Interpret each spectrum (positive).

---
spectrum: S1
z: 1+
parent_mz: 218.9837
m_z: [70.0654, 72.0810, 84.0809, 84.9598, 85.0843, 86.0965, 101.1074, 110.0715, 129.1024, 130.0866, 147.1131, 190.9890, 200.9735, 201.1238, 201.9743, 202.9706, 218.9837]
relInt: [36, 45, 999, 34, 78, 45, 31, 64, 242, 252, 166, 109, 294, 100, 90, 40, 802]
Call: Best ion formula, uncertain: C7H4N2NaO3S+. This spectrum alone may not be enough to confirm it. Some main peaks are unassigned, so the spectrum may be mixed. RT 0.2 min.

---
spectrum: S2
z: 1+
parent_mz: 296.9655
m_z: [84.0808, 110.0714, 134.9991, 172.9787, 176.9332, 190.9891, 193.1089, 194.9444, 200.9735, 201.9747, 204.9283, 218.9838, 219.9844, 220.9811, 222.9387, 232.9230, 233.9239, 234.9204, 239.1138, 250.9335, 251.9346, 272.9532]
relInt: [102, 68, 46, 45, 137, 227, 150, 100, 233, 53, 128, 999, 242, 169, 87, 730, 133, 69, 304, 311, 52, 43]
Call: Reads as inorganic or metal-containing ion. RT 0.2 min.

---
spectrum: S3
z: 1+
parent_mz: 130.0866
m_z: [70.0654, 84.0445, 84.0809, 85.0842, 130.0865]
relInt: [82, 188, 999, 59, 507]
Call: Tentatively Pipecolic acid, O=C(O)C1CCCCN1 (C6H11NO2, [M+H]+). RT 0.3 min.
Chance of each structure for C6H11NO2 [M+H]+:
  Pipecolic acid, O=C(O)C1CCCCN1: 0.69
  not listed: 0.31
Peak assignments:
  130.0865 = C6H12NO2+ precursor
  84.0809 = C5H10N+ (loss of CH2O2)
  84.0445 = C4H6NO+ (loss of C2H6O)
  70.0654 = C4H8N+ (loss of C2H4O2)

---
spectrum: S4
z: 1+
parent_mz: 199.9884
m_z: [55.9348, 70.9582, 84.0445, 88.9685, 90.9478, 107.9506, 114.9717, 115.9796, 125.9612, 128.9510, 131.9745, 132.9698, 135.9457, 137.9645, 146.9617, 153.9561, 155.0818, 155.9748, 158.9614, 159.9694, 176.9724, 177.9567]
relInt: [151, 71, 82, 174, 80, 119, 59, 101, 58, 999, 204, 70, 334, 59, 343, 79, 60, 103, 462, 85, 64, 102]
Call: Reads as inorganic or metal-containing ion. RT 0.1 min.

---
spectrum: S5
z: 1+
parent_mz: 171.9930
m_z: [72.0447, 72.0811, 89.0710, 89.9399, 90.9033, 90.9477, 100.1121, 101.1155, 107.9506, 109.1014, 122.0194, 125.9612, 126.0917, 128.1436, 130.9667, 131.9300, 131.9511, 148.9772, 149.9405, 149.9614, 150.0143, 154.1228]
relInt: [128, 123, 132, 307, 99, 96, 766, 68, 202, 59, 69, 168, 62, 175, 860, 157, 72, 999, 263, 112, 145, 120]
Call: Reads as inorganic or metal-containing ion. RT 0.1 min.

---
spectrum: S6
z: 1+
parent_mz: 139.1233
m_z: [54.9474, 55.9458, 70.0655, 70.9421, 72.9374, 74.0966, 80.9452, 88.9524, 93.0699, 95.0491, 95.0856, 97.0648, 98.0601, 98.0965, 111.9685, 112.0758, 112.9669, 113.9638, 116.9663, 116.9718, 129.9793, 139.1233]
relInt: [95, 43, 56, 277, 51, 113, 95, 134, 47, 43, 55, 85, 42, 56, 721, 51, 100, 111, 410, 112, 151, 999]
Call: Best ion formula, uncertain: C8H15N2+. This spectrum alone may not be enough to confirm it. Some main peaks are unassigned, so the spectrum may be mixed. RT 0.2 min.

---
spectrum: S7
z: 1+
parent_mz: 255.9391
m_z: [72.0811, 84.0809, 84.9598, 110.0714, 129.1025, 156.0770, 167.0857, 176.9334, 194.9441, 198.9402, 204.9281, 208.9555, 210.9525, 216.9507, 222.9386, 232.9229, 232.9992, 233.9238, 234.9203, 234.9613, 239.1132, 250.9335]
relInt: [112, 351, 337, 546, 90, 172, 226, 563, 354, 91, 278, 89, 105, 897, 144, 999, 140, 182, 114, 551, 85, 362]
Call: Reads as inorganic or metal-containing ion. RT 0.2 min.

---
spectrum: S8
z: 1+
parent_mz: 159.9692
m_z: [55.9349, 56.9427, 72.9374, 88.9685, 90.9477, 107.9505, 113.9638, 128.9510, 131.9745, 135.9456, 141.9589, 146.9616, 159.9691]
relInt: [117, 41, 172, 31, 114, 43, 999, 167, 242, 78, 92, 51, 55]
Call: Reads as inorganic or metal-containing ion. RT 0.1 min.

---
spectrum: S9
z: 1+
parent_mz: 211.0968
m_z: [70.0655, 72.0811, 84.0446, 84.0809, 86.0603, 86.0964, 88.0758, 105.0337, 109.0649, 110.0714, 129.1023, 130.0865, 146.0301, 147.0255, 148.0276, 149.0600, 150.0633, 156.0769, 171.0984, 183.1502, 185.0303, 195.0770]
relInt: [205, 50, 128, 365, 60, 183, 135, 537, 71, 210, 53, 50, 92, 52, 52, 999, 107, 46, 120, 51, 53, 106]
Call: By mass alone: 110.0714 C5H8N3+, 88.0758 C4H10NO+, 86.0603 C4H8NO+, 72.0811 C4H10N+, 70.0655 C4H8N+. No confident formula. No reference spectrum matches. RT 0.2 min.

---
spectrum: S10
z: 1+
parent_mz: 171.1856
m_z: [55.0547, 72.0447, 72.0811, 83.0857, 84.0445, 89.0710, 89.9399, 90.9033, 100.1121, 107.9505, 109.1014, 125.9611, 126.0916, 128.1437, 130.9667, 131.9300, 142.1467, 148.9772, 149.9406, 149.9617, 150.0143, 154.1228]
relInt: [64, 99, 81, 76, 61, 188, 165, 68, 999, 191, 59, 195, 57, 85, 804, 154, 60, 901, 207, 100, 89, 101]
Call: Best ion formula, uncertain: C10H23N2+. A better scan would help confirm this. Some main peaks are unassigned, so the spectrum may be mixed. RT 0.2 min.

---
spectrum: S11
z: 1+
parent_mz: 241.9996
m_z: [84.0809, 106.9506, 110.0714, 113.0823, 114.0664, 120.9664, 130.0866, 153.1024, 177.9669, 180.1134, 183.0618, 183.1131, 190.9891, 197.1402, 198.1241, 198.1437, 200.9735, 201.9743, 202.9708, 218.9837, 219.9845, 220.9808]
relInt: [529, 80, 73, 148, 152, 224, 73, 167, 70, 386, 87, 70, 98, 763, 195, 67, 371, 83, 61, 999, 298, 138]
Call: Reads as inorganic or metal-containing ion. A better scan would help confirm this. RT 0.2 min.

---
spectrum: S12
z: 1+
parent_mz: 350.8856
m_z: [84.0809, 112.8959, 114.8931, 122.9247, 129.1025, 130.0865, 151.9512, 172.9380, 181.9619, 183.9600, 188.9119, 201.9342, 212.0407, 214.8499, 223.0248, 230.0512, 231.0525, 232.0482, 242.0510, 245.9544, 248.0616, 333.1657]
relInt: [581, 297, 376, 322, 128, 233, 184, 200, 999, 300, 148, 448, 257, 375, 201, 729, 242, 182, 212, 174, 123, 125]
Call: Reads as inorganic or metal-containing ion. A better scan would help confirm this. RT 0.2 min.

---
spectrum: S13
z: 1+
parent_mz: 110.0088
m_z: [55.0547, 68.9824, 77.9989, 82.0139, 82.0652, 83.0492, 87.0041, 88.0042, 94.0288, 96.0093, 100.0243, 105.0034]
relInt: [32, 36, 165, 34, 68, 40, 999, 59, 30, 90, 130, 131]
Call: Reads as magnesium adduct ion (MgC3H4NO2+). RT 0.1 min.

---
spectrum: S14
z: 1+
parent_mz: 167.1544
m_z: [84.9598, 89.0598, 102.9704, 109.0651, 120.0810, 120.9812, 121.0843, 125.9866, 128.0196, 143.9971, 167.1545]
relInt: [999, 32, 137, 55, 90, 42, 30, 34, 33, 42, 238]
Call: No confident formula. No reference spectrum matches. RT 0.2 min.

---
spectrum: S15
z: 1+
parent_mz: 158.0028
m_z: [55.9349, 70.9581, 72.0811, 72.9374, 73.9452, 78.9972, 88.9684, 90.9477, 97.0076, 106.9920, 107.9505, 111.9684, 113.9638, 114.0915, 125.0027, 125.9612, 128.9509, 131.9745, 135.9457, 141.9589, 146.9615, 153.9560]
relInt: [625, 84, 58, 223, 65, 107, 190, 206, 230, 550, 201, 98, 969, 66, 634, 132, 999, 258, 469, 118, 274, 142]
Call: Reads as inorganic or metal-containing ion. RT 0.1 min.

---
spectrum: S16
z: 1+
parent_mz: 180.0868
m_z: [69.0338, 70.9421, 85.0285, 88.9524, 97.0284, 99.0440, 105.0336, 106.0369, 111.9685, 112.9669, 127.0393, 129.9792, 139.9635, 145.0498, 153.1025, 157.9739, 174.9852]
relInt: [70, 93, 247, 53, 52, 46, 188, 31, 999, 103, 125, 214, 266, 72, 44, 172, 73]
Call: Best ion formula, uncertain: C6H14NO5+. Some main peaks are unassigned, so the spectrum may be mixed. RT 0.1 min.

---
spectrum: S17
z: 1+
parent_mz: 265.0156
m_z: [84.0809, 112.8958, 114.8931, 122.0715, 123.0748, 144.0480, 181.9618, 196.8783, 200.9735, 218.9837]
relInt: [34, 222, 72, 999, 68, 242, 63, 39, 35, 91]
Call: Reads as inorganic or metal-containing ion. A better scan would help confirm this. RT 0.2 min.

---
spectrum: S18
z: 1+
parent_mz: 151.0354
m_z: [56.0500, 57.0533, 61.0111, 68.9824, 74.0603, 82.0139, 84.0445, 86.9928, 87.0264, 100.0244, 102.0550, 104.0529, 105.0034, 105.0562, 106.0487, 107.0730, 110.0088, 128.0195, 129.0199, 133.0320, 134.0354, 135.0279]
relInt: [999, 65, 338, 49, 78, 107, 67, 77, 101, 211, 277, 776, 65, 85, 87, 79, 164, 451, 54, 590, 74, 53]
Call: Reads as magnesium adduct ion (MgC5H7N2O2+). A better scan would help confirm this. RT 0.3 min.

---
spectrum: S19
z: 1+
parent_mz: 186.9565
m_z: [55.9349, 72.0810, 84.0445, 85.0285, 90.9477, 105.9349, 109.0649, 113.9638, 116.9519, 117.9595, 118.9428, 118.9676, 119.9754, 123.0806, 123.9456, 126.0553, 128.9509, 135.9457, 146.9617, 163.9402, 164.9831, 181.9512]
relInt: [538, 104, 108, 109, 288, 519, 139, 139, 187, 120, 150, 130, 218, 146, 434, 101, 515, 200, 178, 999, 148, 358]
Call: Reads as inorganic or metal-containing ion. RT 0.1 min.

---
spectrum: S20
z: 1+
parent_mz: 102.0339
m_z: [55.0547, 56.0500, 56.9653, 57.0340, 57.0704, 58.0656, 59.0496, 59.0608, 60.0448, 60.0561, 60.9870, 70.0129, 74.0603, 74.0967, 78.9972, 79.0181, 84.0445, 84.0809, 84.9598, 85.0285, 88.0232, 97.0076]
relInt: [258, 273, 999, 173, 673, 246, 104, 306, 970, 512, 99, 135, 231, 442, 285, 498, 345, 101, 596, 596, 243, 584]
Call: No confident formula. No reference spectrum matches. RT 0.1 min.

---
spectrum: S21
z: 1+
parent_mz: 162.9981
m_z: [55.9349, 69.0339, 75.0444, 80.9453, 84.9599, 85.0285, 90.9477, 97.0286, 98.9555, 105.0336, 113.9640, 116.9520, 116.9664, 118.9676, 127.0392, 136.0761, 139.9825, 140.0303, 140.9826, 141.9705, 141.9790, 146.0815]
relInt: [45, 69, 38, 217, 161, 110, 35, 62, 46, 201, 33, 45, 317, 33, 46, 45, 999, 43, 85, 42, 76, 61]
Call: Reads as inorganic or metal-containing ion. RT 0.2 min.

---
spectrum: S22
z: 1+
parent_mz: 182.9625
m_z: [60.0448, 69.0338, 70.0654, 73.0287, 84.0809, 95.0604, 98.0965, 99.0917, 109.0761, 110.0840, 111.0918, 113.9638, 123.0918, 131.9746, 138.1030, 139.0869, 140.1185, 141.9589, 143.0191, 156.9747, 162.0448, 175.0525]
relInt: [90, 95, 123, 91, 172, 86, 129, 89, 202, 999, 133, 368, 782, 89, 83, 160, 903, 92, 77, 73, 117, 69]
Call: Reads as inorganic or metal-containing ion. A better scan would help confirm this. RT 0.2 min.

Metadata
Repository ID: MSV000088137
